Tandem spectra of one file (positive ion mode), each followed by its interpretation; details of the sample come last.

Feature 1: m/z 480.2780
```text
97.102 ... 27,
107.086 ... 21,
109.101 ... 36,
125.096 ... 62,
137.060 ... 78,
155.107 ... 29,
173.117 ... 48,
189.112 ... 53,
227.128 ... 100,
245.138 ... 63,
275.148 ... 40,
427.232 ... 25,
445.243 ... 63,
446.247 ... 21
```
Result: Tentative composition C22H42NO10+. RT 227 s.
Peak formulas, by exact mass: 97.102 = C7H13+ | 107.086 = C8H11+ | 109.101 = C8H13+ | 125.096 = C8H13O+ | 137.060 = C8H9O2+ | 155.107 = C9H15O2+ | 173.117 = C9H17O3+ | 189.112 = C9H17O4+ | 227.128 = C12H19O4+ | 245.138 = C12H21O5+ | 275.148 = C13H23O6+ | 427.232 = C22H35O8+ (loss of 2 H2O + NH3) | 445.243 = C22H37O9+ (loss of H2O + NH3)

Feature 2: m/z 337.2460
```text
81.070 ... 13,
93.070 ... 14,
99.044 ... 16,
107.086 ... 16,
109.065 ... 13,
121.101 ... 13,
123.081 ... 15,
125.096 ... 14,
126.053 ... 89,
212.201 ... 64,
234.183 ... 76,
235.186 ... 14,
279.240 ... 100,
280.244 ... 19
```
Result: Low-mass fragments fit 121.101 C9H13+, 109.065 C7H9O+, 107.086 C8H11+, 99.044 C5H7O2+, 93.070 C7H9+, 81.070 C6H9+. No formula scored well. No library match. RT 220 s.

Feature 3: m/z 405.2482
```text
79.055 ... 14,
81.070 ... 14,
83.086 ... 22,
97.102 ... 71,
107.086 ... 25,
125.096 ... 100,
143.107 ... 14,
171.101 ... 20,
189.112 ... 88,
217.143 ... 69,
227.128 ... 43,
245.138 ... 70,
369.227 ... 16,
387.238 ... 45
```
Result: Tentative composition C20H37O8+. RT 228 s.
Peak formulas, by exact mass: 79.055 = C6H7+ | 81.070 = C6H9+ | 83.086 = C6H11+ | 97.102 = C7H13+ | 107.086 = C8H11+ | 125.096 = C8H13O+ | 143.107 = C8H15O2+ | 171.101 = C9H15O3+ | 189.112 = C9H17O4+ | 217.143 = C11H21O4+ | 227.128 = C12H19O4+ | 245.138 = C12H21O5+ | 369.227 = C20H33O6+ (loss of 2 H2O) | 387.238 = C20H35O7+ (loss of H2O)

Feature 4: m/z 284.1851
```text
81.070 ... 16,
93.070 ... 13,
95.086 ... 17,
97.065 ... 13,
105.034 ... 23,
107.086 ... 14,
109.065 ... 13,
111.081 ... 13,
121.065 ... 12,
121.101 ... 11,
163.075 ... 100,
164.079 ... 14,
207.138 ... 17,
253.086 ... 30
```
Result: Tentative composition C15H26NO4+. RT 227 s.
Peak formulas, by exact mass: 81.070 = C6H9+ | 93.070 = C7H9+ | 95.086 = C7H11+ | 97.065 = C6H9O+ | 105.034 = C7H5O+ | 107.086 = C8H11+ | 109.065 = C7H9O+ | 111.081 = C7H11O+ | 121.065 = C8H9O+ | 121.101 = C9H13+ | 207.138 = C13H19O2+ (loss of C2H7NO2)

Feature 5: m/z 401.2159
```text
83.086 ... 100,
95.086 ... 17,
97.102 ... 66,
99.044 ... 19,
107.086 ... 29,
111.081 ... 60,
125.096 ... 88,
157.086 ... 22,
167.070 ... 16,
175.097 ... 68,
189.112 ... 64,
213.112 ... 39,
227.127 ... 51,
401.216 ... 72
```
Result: Tentative composition C20H33O8+. May be an in-source fragment. RT 231 s.
Peak formulas, by exact mass: 83.086 = C6H11+ | 95.086 = C7H11+ | 97.102 = C7H13+ | 99.044 = C5H7O2+ | 107.086 = C8H11+ | 111.081 = C7H11O+ | 125.096 = C8H13O+ | 157.086 = C8H13O3+ | 167.070 = C9H11O3+ | 175.097 = C8H15O4+ | 189.112 = C9H17O4+ | 213.112 = C11H17O4+ | 227.127 = C12H19O4+ | 401.216 = C20H33O8+ precursor

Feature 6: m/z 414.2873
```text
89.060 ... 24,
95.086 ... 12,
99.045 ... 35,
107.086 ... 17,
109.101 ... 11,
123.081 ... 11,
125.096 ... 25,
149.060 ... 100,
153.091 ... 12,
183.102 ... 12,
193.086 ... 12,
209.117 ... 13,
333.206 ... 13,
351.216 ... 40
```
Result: Tentative composition C22H40NO6+. RT 220 s.
Peak formulas, by exact mass: 95.086 = C7H11+ | 99.045 = C5H7O2+ | 107.086 = C8H11+ | 109.101 = C8H13+ | 123.081 = C8H11O+ | 125.096 = C8H13O+ | 149.060 = C9H9O2+ | 153.091 = C9H13O2+ | 183.102 = C10H15O3+ | 193.086 = C11H13O3+ | 209.117 = C12H17O3+ | 333.206 = C20H29O4+ (loss of C2H11NO2) | 351.216 = C20H31O5+ (loss of C2H9NO)

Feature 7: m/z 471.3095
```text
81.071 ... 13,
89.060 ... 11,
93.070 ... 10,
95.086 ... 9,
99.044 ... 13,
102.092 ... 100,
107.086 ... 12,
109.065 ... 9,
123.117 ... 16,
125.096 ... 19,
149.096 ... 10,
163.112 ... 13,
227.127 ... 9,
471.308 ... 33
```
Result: Low-mass fragments fit 123.117 C9H15+, 109.065 C7H9O+, 107.086 C8H11+, 102.092 C5H12NO+, 99.044 C5H7O2+, 95.086 C7H11+, 93.070 C7H9+, 89.060 C4H9O2+, 81.071 C6H9+. No formula scored well. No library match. RT 233 s.

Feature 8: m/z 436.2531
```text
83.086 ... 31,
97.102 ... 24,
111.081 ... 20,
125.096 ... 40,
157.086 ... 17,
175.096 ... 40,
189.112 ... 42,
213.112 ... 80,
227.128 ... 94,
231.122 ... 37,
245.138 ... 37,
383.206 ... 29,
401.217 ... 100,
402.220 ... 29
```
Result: Tentative composition C20H38NO9+. RT 231 s.
Peak formulas, by exact mass: 83.086 = C6H11+ | 97.102 = C7H13+ | 111.081 = C7H11O+ | 125.096 = C8H13O+ | 157.086 = C8H13O3+ | 175.096 = C8H15O4+ | 189.112 = C9H17O4+ | 213.112 = C11H17O4+ | 227.128 = C12H19O4+ | 231.122 = C11H19O5+ | 245.138 = C12H21O5+ | 383.206 = C20H31O7+ (loss of 2 H2O + NH3) | 401.217 = C20H33O8+ (loss of H2O + NH3)

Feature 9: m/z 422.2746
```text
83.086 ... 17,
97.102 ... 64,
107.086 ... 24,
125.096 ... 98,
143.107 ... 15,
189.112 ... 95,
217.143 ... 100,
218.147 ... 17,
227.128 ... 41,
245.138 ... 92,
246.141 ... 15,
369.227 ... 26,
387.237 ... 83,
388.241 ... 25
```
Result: Tentative composition C20H40NO8+. RT 229 s.
Peak formulas, by exact mass: 83.086 = C6H11+ | 97.102 = C7H13+ | 107.086 = C8H11+ | 125.096 = C8H13O+ | 143.107 = C8H15O2+ | 189.112 = C9H17O4+ | 217.143 = C11H21O4+ | 227.128 = C12H19O4+ | 245.138 = C12H21O5+ | 369.227 = C20H33O6+ (loss of 2 H2O + NH3) | 387.237 = C20H35O7+ (loss of H2O + NH3)

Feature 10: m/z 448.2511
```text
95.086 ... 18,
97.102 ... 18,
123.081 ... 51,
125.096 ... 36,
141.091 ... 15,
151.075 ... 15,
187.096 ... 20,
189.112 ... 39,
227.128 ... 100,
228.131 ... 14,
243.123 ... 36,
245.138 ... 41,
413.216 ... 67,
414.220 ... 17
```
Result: Tentative composition C21H38NO9+. RT 226 s.
Peak formulas, by exact mass: 95.086 = C7H11+ | 97.102 = C7H13+ | 123.081 = C8H11O+ | 125.096 = C8H13O+ | 141.091 = C8H13O2+ | 151.075 = C9H11O2+ | 187.096 = C9H15O4+ | 189.112 = C9H17O4+ | 227.128 = C12H19O4+ | 243.123 = C12H19O5+ | 245.138 = C12H21O5+ | 413.216 = C21H33O8+ (loss of H2O + NH3)

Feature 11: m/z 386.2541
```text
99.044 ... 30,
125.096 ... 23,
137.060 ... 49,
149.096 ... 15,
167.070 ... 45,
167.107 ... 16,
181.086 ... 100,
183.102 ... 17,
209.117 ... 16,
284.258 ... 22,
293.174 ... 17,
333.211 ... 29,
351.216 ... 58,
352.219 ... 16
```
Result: Composition C20H36NO6+; not identified further. This scan alone may not settle the call. RT 222 s.
Peak formulas, by exact mass: 99.044 = C5H7O2+ | 125.096 = C8H13O+ | 137.060 = C8H9O2+ | 149.096 = C10H13O+ | 167.070 = C9H11O3+ | 167.107 = C10H15O2+ | 181.086 = C10H13O3+ | 183.102 = C10H15O3+ | 209.117 = C12H17O3+ | 284.258 = C17H34NO2+ | 293.174 = C17H25O4+ (loss of C3H11NO2) | 351.216 = C20H31O5+ (loss of H2O + NH3)

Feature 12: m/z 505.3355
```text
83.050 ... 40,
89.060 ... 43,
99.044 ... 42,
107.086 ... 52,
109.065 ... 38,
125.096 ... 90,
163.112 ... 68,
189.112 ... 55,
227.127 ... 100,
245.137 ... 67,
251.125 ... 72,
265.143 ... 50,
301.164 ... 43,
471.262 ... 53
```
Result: Low-mass fragments fit 109.065 C7H9O+, 107.086 C8H11+, 99.044 C5H7O2+, 89.060 C4H9O2+, 83.050 C5H7O+. Commonly read as 89.060 (polyethylene glycol unit), though other structures fit. No formula scored well. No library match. RT 235 s.

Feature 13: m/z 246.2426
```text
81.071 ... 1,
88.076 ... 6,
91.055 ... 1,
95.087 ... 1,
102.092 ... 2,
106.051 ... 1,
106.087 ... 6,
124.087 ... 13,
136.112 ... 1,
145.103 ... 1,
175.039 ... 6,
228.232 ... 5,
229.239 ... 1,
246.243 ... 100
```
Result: Tentative composition C14H32NO2+. RT 223 s.

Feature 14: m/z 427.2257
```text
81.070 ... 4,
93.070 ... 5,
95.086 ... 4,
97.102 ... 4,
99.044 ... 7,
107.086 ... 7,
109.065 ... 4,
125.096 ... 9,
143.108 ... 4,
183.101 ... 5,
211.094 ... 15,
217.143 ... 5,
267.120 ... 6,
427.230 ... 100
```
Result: Low-mass fragments fit 109.065 C7H9O+, 107.086 C8H11+, 99.044 C5H7O2+, 97.102 C7H13+, 95.086 C7H11+, 93.070 C7H9+, 81.070 C6H9+. No formula scored well. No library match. RT 229 s.

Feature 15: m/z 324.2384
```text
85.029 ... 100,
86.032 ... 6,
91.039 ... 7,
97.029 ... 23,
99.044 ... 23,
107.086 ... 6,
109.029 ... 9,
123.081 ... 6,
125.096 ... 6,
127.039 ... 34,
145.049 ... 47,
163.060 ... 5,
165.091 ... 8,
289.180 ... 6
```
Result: Low-mass fragments fit 109.029 C6H5O2+, 107.086 C8H11+, 99.044 C5H7O2+, 97.029 C5H5O2+, 91.039 C3H7O3+, 85.029 C4H5O2+. No formula scored well. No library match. RT 233 s.

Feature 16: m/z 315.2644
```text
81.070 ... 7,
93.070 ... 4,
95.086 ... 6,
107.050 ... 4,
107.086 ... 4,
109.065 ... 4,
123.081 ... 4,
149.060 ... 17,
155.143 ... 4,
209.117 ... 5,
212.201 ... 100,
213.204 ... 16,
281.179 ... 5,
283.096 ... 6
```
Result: [M+H]+ of C17H34N2O3; best candidate, uncertain: 2-[3-(decanoylamino)propyl-dimethylazaniumyl]acetate, CCCCCCCCCC(=O)NCCC[N+](C)(C)CC(=O)[O-]. RT 225 s.
Peak formulas, by exact mass: 81.070 = C6H9+ | 95.086 = C7H11+ | 123.081 = C8H11O+ | 149.060 = C9H9O2+ | 212.201 = C13H26NO+
Ranked candidates for C17H34N2O3 [M+H]+: 2-[3-(decanoylamino)propyl-dimethylazaniumyl]acetate, CCCCCCCCCC(=O)NCCC[N+](C)(C)CC(=O)[O-], p=0.65 | something else, p=0.35

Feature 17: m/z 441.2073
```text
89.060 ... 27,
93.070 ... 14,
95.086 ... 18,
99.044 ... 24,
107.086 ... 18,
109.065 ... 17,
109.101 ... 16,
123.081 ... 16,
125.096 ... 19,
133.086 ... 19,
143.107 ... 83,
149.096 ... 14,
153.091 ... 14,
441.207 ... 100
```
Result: Ranked ion formulas (unconfirmed): C17H33N2O11+ (100% of fragment height). Under C17H33N2O11+: peaks explained: 153.091 C9H13O2+, 149.096 C10H13O+, 143.107 C8H15O2+, 125.096 C8H13O+, 123.081 C8H11O+, 109.101 C8H13+, 109.065 C7H9O+, 107.086 C8H11+, 99.044 C5H7O2+, 95.086 C7H11+, 93.070 C7H9+, 89.060 C4H9O2+. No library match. RT 232 s.

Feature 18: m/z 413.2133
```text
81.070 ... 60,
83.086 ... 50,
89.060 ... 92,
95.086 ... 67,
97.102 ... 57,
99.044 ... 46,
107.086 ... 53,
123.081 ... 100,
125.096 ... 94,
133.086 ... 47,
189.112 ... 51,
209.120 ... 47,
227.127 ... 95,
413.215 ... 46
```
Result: Low-mass fragments fit 123.081 C8H11O+, 107.086 C8H11+, 99.044 C5H7O2+, 97.102 C7H13+, 95.086 C7H11+, 89.060 C4H9O2+, 83.086 C6H11+, 81.070 C6H9+. Commonly read as 89.060 (polyethylene glycol unit), though other structures fit. Ranked ion formulas (unconfirmed): C16H33N2O10+ (100% of fragment height). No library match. RT 230 s.

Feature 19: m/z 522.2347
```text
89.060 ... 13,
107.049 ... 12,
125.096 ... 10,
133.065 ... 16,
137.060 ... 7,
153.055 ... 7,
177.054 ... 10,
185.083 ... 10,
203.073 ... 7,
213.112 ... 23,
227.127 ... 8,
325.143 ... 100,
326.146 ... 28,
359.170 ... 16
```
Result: Ion C26H36NO10+, likely [M+NH4]+ of C26H32O10; structure open. This scan alone may not settle the call. RT 224 s.
Peak formulas, by exact mass: 89.060 = C4H9O2+ | 107.049 = C7H7O+ | 125.096 = C8H13O+ | 133.065 = C9H9O+ | 137.060 = C8H9O2+ | 153.055 = C8H9O3+ | 177.054 = C10H9O3+ | 185.083 = C12H11NO+• | 213.112 = C11H17O4+ | 227.127 = C12H19O4+ | 325.143 = C20H21O4+ | 359.170 = C17H27O8+
Ranked candidates for C26H32O10 [M+NH4]+: Myricatomentoside I, COc1c2ccc(c1OC1OC(CO)C(O)C(O)C1O)CCCCC(=O)CCc1ccc(O)c(c1)O2, p=0.13 | COc1cc2ccc1Oc1cc(ccc1O)CCC(OC1OC(CO)C(O)C(O)C1O)CC(=O)CC2, p=0.05 | something else, p=0.82

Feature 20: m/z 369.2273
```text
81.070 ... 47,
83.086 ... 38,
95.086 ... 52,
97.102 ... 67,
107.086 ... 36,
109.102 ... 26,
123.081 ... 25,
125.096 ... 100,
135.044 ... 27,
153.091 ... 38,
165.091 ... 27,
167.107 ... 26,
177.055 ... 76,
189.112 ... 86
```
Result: Ranked ion formulas (unconfirmed): C20H33O6+ (100% of fragment height). Under C20H33O6+: main product ions: 189.112 C9H17O4+, 177.055 C10H9O3+, 167.107 C10H15O2+, 165.091 C10H13O2+, 153.091 C9H13O2+, 135.044 C8H7O2+, 125.096 C8H13O+, 123.081 C8H11O+, 109.102 C8H13+, 107.086 C8H11+, 97.102 C7H13+, 95.086 C7H11+, 83.086 C6H11+, 81.070 C6H9+. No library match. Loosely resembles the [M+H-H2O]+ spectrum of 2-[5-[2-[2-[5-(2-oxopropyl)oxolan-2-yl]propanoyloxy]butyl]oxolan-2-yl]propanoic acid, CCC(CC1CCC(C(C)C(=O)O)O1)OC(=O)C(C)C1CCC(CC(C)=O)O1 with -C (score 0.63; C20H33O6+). RT 231 s.

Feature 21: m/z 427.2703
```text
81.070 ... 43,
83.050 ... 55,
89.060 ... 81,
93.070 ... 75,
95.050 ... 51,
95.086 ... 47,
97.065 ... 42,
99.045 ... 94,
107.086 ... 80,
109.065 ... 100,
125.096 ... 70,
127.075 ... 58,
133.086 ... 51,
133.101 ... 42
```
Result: Low-mass fragments fit 109.065 C7H9O+, 107.086 C8H11+, 99.045 C5H7O2+, 97.065 C6H9O+, 95.086 C7H11+, 95.050 C6H7O+, 93.070 C7H9+, 89.060 C4H9O2+, 83.050 C5H7O+, 81.070 C6H9+. Commonly read as 89.060 (polyethylene glycol unit), though other structures fit. Ranked ion formulas (unconfirmed): C23H39O7+ (100% of fragment height). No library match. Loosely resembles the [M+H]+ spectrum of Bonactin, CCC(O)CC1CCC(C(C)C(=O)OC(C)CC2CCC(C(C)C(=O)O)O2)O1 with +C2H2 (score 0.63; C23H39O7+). RT 223 s.

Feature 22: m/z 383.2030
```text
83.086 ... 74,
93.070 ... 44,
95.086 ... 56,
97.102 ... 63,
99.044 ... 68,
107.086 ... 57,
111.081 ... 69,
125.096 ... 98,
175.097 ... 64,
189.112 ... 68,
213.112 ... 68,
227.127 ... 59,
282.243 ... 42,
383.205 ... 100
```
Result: Tentative composition C18H32NaO7+. Another ion of the same compound would help confirm this. RT 227 s.
Peak formulas, by exact mass: 83.086 = C6H11+ | 93.070 = C7H9+ | 95.086 = C7H11+ | 97.102 = C7H13+ | 99.044 = C5H7O2+ | 107.086 = C8H11+ | 111.081 = C7H11O+ | 125.096 = C8H13O+ | 175.097 = C8H15O4+ | 189.112 = C9H17O4+ | 213.112 = C11H17O4+ | 227.127 = C12H19O4+ | 383.205 = C18H32NaO7+ precursor

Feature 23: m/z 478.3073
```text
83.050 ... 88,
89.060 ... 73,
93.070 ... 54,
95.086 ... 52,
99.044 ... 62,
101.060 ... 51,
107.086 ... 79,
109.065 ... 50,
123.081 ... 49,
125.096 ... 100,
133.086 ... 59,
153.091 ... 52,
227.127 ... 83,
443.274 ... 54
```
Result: Low-mass fragments fit 123.081 C8H11O+, 109.065 C7H9O+, 107.086 C8H11+, 101.060 C5H9O2+, 99.044 C5H7O2+, 95.086 C7H11+, 93.070 C7H9+, 89.060 C4H9O2+, 83.050 C5H7O+. Commonly read as 89.060 (polyethylene glycol unit), though other structures fit. No formula scored well. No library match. RT 235 s.

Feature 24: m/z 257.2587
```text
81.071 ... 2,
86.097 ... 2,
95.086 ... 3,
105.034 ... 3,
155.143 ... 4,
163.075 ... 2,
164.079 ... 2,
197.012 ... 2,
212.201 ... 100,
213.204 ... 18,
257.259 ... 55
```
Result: [M+H]+ of C15H32N2O, probably N-[3-(dimethylamino)propyl]decanamide, CCCCCCCCCC(=O)NCCCN(C)C. Class: Fatty Acyls. RT 222 s.
Peak formulas, by exact mass: 212.201 = C13H26NO+ (loss of C2H7N) | 257.259 = C15H33N2O+ precursor
Ranked candidates for C15H32N2O [M+H]+: N-[3-(dimethylamino)propyl]decanamide, CCCCCCCCCC(=O)NCCCN(C)C, p=0.79 | something else, p=0.21

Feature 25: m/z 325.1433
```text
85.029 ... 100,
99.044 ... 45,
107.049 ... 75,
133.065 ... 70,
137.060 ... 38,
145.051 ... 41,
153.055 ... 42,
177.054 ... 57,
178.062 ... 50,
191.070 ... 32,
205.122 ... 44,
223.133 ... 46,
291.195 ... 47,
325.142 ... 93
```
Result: Ranked ion formulas (unconfirmed): C20H21O4+ (90% of fragment height). Under C20H21O4+: fragments: 205.122 C13H17O2+, 191.070 C11H11O3+, 177.054 C10H9O3+, 153.055 C8H9O3+, 137.060 C8H9O2+, 133.065 C9H9O+, 107.049 C7H7O+, 99.044 C5H7O2+, 85.029 C4H5O2+. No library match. RT 223 s.

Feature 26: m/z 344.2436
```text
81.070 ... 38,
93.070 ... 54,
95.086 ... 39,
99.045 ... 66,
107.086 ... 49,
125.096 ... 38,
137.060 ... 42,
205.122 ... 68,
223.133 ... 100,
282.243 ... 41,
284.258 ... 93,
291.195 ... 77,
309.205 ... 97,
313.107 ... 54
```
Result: Composition C18H34NO5+; not identified further. RT 224 s.
Peak formulas, by exact mass: 81.070 = C6H9+ | 93.070 = C7H9+ | 95.086 = C7H11+ | 99.045 = C5H7O2+ | 107.086 = C8H11+ | 125.096 = C8H13O+ | 137.060 = C8H9O2+ | 282.243 = C17H32NO2+ (loss of CH2O3) | 291.195 = C18H27O3+ (loss of 2 H2O + NH3) | 309.205 = C18H29O4+ (loss of H2O + NH3)

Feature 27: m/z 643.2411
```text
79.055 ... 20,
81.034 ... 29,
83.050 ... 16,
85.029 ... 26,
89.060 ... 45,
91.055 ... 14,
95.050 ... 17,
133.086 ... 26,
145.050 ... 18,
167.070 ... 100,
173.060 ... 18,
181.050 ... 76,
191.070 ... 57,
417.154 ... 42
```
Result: Ion C33H39O13+, likely [M+H]+ of C33H38O13; structure open. Class: Furanoid lignans. RT 221 s.
Peak formulas, by exact mass: 79.055 = C6H7+ | 81.034 = C5H5O+ | 83.050 = C5H7O+ | 85.029 = C4H5O2+ | 89.060 = C4H9O2+ | 91.055 = C7H7+ | 95.050 = C6H7O+ | 145.050 = C6H9O4+ | 167.070 = C9H11O3+ | 173.060 = C11H9O2+ | 181.050 = C9H9O4+ | 191.070 = C11H11O3+ | 417.154 = C22H25O8+

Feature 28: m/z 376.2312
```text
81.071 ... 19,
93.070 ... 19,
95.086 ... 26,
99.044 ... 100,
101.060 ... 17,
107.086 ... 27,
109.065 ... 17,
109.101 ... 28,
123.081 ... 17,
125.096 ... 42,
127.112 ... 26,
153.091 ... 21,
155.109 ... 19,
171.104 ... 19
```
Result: Ranked ion formulas (unconfirmed): C16H35NNaO7+ (95% of fragment height); C18H34NO7+ (95% of fragment height); C22H34NO2S+ (95% of fragment height). Top candidate: [M+Na]+ of C16H35NO7. Under C16H35NNaO7+: fragments: 153.091 C9H13O2+, 127.112 C8H15O+, 125.096 C8H13O+, 123.081 C8H11O+, 109.101 C8H13+, 109.065 C7H9O+, 107.086 C8H11+, 101.060 C5H9O2+, 99.044 C5H7O2+, 95.086 C7H11+, 93.070 C7H9+, 81.071 C6H9+. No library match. RT 227 s.

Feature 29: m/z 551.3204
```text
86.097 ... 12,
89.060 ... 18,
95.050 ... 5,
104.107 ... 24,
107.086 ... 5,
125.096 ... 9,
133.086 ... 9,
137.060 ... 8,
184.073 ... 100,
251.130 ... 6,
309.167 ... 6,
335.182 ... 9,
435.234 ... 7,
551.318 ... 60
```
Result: Low-mass fragments fit 107.086 C8H11+, 104.107 C5H14NO+, 95.050 C6H7O+, 89.060 C4H9O2+, 86.097 C5H12N+. Commonly read as 104.107 (choline), 89.060 (polyethylene glycol unit), though other structures fit. No formula scored well. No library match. RT 233 s.

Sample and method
Listed for the study as a whole: Homo sapiens, environmental samples
MS platform: Orbitrap (Q-Exactive)
Preparation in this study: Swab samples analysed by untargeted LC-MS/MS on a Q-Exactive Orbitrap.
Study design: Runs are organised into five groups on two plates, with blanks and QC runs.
Material: swab
